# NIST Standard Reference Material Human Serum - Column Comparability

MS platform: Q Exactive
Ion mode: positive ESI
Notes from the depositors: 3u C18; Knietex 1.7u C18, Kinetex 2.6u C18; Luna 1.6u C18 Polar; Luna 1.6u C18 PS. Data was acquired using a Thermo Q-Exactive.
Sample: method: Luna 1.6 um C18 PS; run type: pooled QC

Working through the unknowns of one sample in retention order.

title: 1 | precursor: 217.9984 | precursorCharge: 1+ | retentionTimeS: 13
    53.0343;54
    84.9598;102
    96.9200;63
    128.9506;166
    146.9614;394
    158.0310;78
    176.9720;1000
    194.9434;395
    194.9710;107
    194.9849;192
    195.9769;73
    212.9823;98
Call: Likely inorganic or metal-containing ion.

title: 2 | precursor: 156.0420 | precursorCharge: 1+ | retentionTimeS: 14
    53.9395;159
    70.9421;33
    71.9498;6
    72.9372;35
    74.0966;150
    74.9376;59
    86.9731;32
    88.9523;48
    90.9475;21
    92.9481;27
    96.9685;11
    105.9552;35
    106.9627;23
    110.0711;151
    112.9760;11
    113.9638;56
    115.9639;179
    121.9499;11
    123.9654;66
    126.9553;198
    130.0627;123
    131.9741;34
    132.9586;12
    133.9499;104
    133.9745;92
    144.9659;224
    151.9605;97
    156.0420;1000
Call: Likely inorganic or metal-containing ion.

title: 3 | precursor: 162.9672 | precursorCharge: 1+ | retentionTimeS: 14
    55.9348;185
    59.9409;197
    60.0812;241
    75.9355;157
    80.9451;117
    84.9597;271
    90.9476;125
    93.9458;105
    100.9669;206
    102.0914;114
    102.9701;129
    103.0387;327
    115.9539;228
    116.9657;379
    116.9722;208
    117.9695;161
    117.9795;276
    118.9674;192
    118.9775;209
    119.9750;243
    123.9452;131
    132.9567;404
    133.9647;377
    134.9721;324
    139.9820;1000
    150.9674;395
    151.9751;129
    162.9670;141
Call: Likely inorganic or metal-containing ion.

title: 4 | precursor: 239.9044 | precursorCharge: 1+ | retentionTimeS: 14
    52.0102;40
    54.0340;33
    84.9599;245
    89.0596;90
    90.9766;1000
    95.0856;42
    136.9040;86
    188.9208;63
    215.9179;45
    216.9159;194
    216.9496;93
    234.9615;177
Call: Likely inorganic or metal-containing ion.

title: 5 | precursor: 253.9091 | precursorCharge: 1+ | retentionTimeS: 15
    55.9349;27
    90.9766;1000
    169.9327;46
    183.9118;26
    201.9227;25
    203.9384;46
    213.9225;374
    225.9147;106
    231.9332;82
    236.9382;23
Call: Likely inorganic or metal-containing ion.

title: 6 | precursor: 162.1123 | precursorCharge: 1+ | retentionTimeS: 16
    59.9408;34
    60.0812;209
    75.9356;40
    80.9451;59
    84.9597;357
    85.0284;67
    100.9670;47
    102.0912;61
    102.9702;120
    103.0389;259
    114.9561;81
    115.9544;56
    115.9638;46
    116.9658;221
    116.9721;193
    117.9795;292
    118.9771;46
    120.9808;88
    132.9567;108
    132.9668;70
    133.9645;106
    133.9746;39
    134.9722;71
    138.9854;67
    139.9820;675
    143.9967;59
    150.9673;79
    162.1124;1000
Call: The ion is C7H16NO3+. Much of the strong signal is not assigned to this ion.

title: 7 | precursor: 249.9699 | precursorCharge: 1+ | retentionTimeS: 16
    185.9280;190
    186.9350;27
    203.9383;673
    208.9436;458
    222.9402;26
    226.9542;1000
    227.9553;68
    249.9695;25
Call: Likely inorganic or metal-containing ion.

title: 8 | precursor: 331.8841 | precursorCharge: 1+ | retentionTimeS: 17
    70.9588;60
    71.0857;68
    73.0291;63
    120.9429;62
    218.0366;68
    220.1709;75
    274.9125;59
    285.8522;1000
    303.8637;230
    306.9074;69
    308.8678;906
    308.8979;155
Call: Likely inorganic or metal-containing ion.

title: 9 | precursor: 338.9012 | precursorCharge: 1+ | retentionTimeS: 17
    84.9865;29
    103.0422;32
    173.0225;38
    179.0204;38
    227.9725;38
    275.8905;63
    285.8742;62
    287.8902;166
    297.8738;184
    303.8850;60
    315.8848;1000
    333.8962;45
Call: Likely inorganic or metal-containing ion.

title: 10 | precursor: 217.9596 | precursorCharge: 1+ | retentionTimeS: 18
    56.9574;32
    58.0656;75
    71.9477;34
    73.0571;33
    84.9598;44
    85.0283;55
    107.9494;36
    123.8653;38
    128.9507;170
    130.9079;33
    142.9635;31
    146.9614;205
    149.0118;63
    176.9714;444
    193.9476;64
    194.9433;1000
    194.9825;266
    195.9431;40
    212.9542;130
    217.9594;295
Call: Likely inorganic or metal-containing ion.

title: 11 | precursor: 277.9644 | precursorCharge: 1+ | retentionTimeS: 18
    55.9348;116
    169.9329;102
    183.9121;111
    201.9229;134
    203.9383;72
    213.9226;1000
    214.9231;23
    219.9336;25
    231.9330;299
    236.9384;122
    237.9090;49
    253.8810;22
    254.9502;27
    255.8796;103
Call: Likely inorganic or metal-containing ion.

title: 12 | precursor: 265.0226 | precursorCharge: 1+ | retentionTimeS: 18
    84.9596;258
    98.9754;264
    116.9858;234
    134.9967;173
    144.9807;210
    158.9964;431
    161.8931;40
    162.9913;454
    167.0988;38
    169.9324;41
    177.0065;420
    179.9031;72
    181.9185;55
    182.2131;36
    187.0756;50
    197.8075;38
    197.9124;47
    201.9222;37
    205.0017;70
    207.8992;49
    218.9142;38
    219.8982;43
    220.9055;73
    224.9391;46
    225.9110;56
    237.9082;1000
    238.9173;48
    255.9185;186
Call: Likely inorganic or metal-containing ion.

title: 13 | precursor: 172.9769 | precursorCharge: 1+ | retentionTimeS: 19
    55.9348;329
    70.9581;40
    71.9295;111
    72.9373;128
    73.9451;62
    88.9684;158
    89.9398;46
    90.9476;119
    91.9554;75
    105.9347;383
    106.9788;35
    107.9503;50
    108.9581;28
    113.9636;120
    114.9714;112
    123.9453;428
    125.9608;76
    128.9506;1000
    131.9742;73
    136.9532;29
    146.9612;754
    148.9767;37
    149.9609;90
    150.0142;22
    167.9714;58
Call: Likely inorganic or metal-containing ion.

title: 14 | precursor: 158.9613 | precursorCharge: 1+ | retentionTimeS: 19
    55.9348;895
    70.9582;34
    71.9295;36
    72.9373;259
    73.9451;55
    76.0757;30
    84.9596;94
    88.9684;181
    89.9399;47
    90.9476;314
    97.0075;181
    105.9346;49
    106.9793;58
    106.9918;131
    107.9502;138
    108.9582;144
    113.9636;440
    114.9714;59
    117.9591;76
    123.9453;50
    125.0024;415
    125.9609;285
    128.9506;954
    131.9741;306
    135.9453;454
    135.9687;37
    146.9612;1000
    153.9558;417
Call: Likely inorganic or metal-containing ion.

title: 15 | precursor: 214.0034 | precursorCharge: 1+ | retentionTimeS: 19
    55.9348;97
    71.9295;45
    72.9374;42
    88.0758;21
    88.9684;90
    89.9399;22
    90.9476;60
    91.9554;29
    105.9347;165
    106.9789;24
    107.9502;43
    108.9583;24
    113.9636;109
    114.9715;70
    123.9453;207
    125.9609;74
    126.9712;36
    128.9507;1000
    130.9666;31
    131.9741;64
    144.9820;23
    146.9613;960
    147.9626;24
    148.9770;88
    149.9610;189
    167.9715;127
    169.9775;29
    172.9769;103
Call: Likely inorganic or metal-containing ion.

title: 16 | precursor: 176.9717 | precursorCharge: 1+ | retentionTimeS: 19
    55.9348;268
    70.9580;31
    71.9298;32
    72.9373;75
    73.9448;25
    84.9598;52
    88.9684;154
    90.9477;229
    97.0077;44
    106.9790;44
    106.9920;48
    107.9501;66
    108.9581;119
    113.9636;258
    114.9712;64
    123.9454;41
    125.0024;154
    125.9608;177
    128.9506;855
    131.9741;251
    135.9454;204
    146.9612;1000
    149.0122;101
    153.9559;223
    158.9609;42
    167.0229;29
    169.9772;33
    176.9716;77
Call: Likely inorganic or metal-containing ion.

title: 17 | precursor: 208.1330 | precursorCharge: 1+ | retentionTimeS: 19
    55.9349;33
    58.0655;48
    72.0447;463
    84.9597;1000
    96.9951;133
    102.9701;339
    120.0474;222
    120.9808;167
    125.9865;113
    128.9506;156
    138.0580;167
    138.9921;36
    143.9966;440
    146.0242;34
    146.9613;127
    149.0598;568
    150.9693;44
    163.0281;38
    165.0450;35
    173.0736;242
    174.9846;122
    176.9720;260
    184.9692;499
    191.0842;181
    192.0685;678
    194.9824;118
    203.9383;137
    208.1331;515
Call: Ion formula probably C12H18NO2+. Much of the strong signal is not assigned to this ion.

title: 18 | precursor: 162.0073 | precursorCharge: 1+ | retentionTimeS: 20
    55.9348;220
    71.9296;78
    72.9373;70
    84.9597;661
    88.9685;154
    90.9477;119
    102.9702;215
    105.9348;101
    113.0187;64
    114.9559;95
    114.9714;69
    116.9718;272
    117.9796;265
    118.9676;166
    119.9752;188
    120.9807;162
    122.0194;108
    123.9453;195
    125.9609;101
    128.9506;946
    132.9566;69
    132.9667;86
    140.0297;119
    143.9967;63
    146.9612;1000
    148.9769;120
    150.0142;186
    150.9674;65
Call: Likely inorganic or metal-containing ion.

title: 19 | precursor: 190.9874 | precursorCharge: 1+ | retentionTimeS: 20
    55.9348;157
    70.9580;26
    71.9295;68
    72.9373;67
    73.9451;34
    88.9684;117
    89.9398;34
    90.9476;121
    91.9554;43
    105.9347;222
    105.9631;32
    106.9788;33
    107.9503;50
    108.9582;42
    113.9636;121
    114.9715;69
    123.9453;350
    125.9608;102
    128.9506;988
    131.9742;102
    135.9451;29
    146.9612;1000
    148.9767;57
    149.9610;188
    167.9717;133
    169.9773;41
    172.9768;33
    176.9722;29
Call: Likely inorganic or metal-containing ion.
